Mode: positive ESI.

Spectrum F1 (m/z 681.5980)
57.033 16 C3H5O+
57.069 29 C4H9+
71.086 35 C5H11+
97.101 50 C7H13+
249.262 20
267.266 26 C18H35O+
341.305 96 C21H41O3+
342.304 21
415.343 16 C24H47O5+
681.603 100 precursor
-> Ion formula probably C42H81O6+. Confidence 0.81. Retention 462 s.

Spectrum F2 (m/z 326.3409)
43.053 17 C3H7+
46.028 10 CH4NO+
57.069 47 C4H9+
60.044 4 C2H6NO+
71.086 19 C5H11+
85.100 16 C6H13+
102.091 34 C5H12NO+
285.300 3
286.310 18 C18H40NO+ (C3H4 lost)
326.342 100 precursor
-> C21H44NO+; most likely C21H43NO as [M+H]+. No structure assigned. Confidence 0.89. Retention 392 s.
Possible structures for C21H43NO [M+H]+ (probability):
  0.11 CCCCCCCCCCCCCCCCNC(=O)CC(C)C (in silico)
  0.89 something else

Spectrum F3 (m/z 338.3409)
41.038 31 C3H5+
43.017 8 C2H3O+
43.053 94 C3H7+
55.054 40 C4H7+
57.069 100 C4H9+
69.057 24
69.070 25 C5H9+
71.086 17 C5H11+
83.085 12 C6H11+
86.059 30 C4H8NO+
-> C22H44NO+; most likely C22H43NO as [M+H]+. No structure assigned. Class: Fatty Acyls. Confidence 0.91. Retention 402 s.

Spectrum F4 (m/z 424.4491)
43.053 100 C3H7+
46.028 93 CH4NO+
55.054 27 C4H7+
57.069 93 C4H9+
67.054 30 C5H7+
69.069 33 C5H9+
88.074 25
144.138 72 C8H18NO+
200.200 20 C12H26NO+
424.452 21 precursor
-> C28H58NO+; most likely C28H57NO as [M+H]+. No structure assigned. This scan alone may not settle the call. Confidence 0.70. Retention 437 s.
Possible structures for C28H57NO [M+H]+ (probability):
  0.30 N-dodecylhexadecanamide, CCCCCCCCCCCCCCCC(=O)NCCCCCCCCCCCC
  0.70 something else

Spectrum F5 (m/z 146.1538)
41.038 100 C3H5+
43.053 95 C3H7+
100.943 9
-> The ion is C8H20NO+. Confidence 1.00. Retention 331 s.

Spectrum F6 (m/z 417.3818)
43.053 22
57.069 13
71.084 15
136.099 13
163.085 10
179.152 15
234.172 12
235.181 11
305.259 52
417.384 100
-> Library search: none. Formula candidates: C27H49N2O+ (68% of fragment height). Low-mass fragments fit 57.069 C4H9+, 43.053 C3H7+. Retention 459 s.

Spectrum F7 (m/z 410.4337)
43.053 8
46.028 8 CH4NO+
57.069 30 C4H9+
67.053 8 C5H7+
71.086 14 C5H11+
144.137 100 C8H18NO+
186.221 14 C12H28N+
187.226 12
284.294 90 C18H38NO+
410.434 99 precursor
-> [M+H]+ of C27H55NO; a weak lead is N-octadecylnonanamide, CCCCCCCCCCCCCCCCCCNC(=O)CCCCCCCC or something close to it. Class: Fatty Acyls. Confidence 0.51. Retention 432 s.

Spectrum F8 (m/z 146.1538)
41.038 100 C3H5+
43.053 77 C3H7+
-> The ion is C8H20NO+. Confidence 1.00. Retention 307 s.

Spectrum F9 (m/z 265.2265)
43.029 24
43.054 81 C3H7+
55.054 25 C4H7+
57.070 58 C4H9+
79.055 77 C6H7+
81.070 100 C6H9+
108.081 24 C7H10N+
109.065 28 C7H9O+
109.077 28 C6H9N2+
138.079 79 C7H10N2O+•
-> Ion formula probably C16H29N2O+. Confidence 0.51. Retention 254 s.

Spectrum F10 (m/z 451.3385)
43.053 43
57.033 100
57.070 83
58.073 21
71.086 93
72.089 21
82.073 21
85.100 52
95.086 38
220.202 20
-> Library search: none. No confident formula. Low-mass fragments fit 95.086 C7H11+, 85.100 C6H13+, 71.086 C5H11+, 57.070 C4H9+, 57.033 C3H5O+, 43.053 C3H7+. Retention 372 s.

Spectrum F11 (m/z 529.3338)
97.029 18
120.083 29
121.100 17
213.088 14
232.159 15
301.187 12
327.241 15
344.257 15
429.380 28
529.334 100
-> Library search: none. No confident formula. Retention 411 s.

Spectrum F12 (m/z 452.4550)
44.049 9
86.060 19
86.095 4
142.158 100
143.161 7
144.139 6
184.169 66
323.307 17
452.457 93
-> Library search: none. Formula candidates: C28H58N3O+ (80% of fragment height). Top candidate: [M+H]+ of C28H57N3O. Assuming C28H58N3O+: main product ions: 323.307 C20H39N2O+, 184.169 C11H22NO+, 144.139 C8H18NO+, 142.158 C9H20N+, 86.060 C4H8NO+, 44.049 C2H6N+. Retention 445 s.

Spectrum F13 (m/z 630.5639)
43.053 5 C3H7+
57.070 26 C4H9+
71.086 14 C5H11+
85.101 10 C6H13+
258.280 100 C16H36NO+
-> Ion formula probably C37H76NO6+. Confidence 0.53. Retention 334 s.

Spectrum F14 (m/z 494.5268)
43.054 13 C3H7+
57.069 15 C4H9+
71.084 15
74.060 10 C3H8NO+
88.075 18 C4H10NO+
130.120 10
242.246 22 C15H32NO+
256.262 11 C16H34NO+
270.277 15 C17H36NO+
494.528 100 precursor
-> C33H68NO+; most likely C33H67NO as [M+H]+. No structure assigned. This scan alone may not settle the call. Confidence 0.87. Retention 459 s.

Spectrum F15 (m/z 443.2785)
43.053 28
55.054 19 C4H7+
57.033 19 C3H5O+
57.069 100 C4H9+
82.064 19
89.058 17
106.072 17
162.031 18 C9H6O3+•
213.099 17
244.170 15
-> Ion formula probably C27H39O5+. Confidence 0.64. Retention 395 s.

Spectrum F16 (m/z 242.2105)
43.017 23 C2H3O+
43.053 27 C3H7+
55.054 21 C4H7+
57.070 34 C4H9+
71.084 18
72.080 21 C4H10N+
97.088 80
114.091 100 C6H12NO+
130.122 23 C7H16NO+
144.138 13 C8H18NO+ (C6H10O lost)
-> C14H28NO2+; most likely C14H27NO2 as [M+H]+. No structure assigned. Confidence 0.84. Retention 270 s.

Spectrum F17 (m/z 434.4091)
41.038 8 C3H5+
43.053 28 C3H7+
57.070 37 C4H9+
192.149 57 C11H18N3+
195.149 100 C11H19N2O+
210.160 15 C11H20N3O+
291.279 18 C19H35N2+
304.275 83 C19H34N3+
307.274 43 C19H35N2O+
322.285 88 C19H36N3O+
-> C27H52N3O+; most likely C27H51N3O as [M+H]+. No structure assigned. Confidence 0.80. Retention 411 s.

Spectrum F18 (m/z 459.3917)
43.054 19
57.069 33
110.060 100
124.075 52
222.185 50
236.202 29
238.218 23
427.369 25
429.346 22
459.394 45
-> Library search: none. Formula candidates: C29H51N2O2+ (67% of fragment height). Low-mass fragments fit 57.069 C4H9+, 43.054 C3H7+. Retention 443 s.

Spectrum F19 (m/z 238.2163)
41.038 57 C3H5+
43.054 100 C3H7+
55.054 34 C4H7+
57.069 48 C4H9+
79.054 31 C6H7+
81.069 64 C6H9+
108.080 55 C7H10N+
110.060 30 C6H8NO+
111.067 36
124.075 26 C7H10NO+
-> Ion formula probably C15H28NO+. Confidence 0.60. Retention 325 s.

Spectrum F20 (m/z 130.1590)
43.053 47 C3H7+ (C5H13N lost)
44.961 7
57.069 100 C4H9+ (C4H11N lost)
71.084 24 C5H11+ (C3H9N lost)
74.096 7 C4H12N+ (C4H8 lost)
77.037 10
84.010 11
86.027 17
88.953 15
130.159 40 precursor
-> Ion formula probably C8H20N+. The call may need more than this one scan. Confidence 0.80. Retention 246 s.

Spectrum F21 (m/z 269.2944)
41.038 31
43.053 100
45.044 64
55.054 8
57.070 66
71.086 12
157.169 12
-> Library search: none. Formula candidates: C17H37N2+ (83% of fragment height). Top candidate: [M+H]+ of C17H36N2. Assuming C17H37N2+: assigned ions: 157.169 C9H21N2+, 71.086 C5H11+, 57.070 C4H9+, 55.054 C4H7+, 43.053 C3H7+, 41.038 C3H5+. Retention 322 s.

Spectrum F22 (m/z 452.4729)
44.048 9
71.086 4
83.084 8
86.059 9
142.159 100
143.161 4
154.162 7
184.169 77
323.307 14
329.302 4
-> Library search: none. No confident formula. Low-mass fragments fit 142.159 C9H20N+, 86.059 C4H8NO+, 44.048 C2H6N+. Retention 446 s.

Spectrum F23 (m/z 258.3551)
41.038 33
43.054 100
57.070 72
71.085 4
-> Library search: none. No confident formula. Low-mass fragments fit 57.070 C4H9+, 43.054 C3H7+, 41.038 C3H5+. Retention 334 s.

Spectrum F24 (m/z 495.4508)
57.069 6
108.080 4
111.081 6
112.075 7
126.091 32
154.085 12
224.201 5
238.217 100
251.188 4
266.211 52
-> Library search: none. Formula candidates: C30H59N2O3+ (93% of fragment height). Top candidate: [M+H]+ of C30H58N2O3. Assuming C30H59N2O3+: fragments: 266.211 C16H28NO2+, 238.217 C15H28NO+, 224.201 C14H26NO+, 154.085 C8H12NO2+, 126.091 C7H12NO+, 112.075 C6H10NO+, 111.081 C7H11O+, 108.080 C7H10N+, 57.069 C4H9+. Retention 311 s.

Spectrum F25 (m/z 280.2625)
43.053 57 C3H7+
57.070 88 C4H9+
134.096 100 C9H12N+
138.128 45 C9H16N+
152.106 54 C9H14NO+
166.122 42 C10H16NO+
168.139 51 C10H18NO+
180.138 60 C11H18NO+
222.221 49 C15H28N+ (C3H6O lost)
250.217 46 C16H28NO+ (C2H6 lost)
-> Ion formula probably C18H34NO+. Confidence 0.85. Retention 292 s.

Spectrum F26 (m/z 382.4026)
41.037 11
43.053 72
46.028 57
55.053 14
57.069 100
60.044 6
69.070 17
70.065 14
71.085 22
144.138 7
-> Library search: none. Formula candidates: C25H52NO+ (86% of fragment height). Top candidate: [M+H]+ of C25H51NO. Assuming C25H52NO+: peaks explained: 144.138 C8H18NO+, 71.085 C5H11+, 70.065 C4H8N+, 69.070 C5H9+, 60.044 C2H6NO+, 57.069 C4H9+, 55.053 C4H7+, 46.028 CH4NO+, 43.053 C3H7+, 41.037 C3H5+. Retention 422 s.

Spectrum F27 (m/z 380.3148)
43.017 5 C2H3O+
133.102 8 C10H13+
146.154 18 C8H20NO+
171.116 6 C13H15+
184.125 7
186.185 29 C11H24NO+
191.143 6 C13H19O+
199.148 62 C15H19+
217.159 100
-> C23H42NO3+; most likely C23H41NO3 as [M+H]+. No structure assigned. Confidence 0.74. Retention 320 s.

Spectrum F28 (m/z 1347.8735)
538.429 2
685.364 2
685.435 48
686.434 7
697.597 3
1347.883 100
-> The ion is C84H126NaO8P2+. Another ion of the same compound would help confirm this. Retention 451 s.

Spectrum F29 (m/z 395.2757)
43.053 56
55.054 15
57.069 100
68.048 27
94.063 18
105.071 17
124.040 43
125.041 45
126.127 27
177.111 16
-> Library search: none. No confident formula. Low-mass fragments fit 126.127 C8H16N+, 124.040 C6H6NO2+, 105.071 C8H9+, 57.069 C4H9+, 55.054 C4H7+, 43.053 C3H7+. Retention 388 s.

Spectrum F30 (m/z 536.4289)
43.053 16 C3H7+
57.070 70 C4H9+
71.085 19 C5H11+
85.101 10 C6H13+
149.023 100 C8H5O3+
258.280 20 C16H36NO+
-> Ion formula probably C32H58NO5+. Confidence 0.78. Retention 338 s.

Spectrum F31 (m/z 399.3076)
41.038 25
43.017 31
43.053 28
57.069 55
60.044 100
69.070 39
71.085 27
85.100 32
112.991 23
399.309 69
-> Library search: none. No confident formula. Low-mass fragments fit 85.100 C6H13+, 71.085 C5H11+, 69.070 C5H9+, 60.044 C2H6NO+, 57.069 C4H9+, 43.053 C3H7+, 43.017 C2H3O+, 41.038 C3H5+. Retention 357 s.

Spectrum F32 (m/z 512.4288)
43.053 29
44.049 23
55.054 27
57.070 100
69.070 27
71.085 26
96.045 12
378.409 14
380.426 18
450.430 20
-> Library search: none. Formula candidates: C30H58NO5+ (96% of fragment height). Assuming C30H58NO5+: fragment formulas: 450.430 C29H56NO2+, 380.426 C26H54N+, 378.409 C26H52N+, 71.085 C5H11+, 69.070 C5H9+, 57.070 C4H9+, 55.054 C4H7+, 43.053 C3H7+. Retention 422 s.

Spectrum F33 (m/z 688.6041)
57.069 9 C4H9+
83.084 9
313.274 17 C19H37O3+
341.303 39 C21H41O3+
387.310 22 C22H43O5+
415.339 8 C24H47O5+
419.202 6
579.542 6
653.570 100 C40H77O6+ (H2O + NH3 lost)
654.574 16
-> C40H82NO7+; most likely C40H78O7 as [M+NH4]+. No structure assigned. Class: Glycerolipids. This scan alone may not settle the call. Confidence 0.92. Retention 456 s.
Possible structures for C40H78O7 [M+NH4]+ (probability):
  0.07 CCCCCCCCCCCCCCCCCC(=O)OCC(O)COCC(O)COC(=O)CCCCCCCCCCCCCCC (in silico)
  0.06 CCCCCCCCCCCCCCCCCC(=O)OCC(CO)OC(CO)COC(=O)CCCCCCCCCCCCCCC
  0.04 CC(C)CCCCCCCCCCCCCCC(=O)OCC(O)COCC(O)COC(=O)CCCCCCCCCCCCC(C)C (in silico)
  0.83 something else

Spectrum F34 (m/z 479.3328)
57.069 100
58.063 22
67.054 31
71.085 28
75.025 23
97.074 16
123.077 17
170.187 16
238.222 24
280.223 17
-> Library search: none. No confident formula. Low-mass fragments fit 71.085 C5H11+, 67.054 C5H7+, 57.069 C4H9+. Retention 403 s.

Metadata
Acquired on: 6540 Q-TOF LC/MS
Run details: run type: blank
Study: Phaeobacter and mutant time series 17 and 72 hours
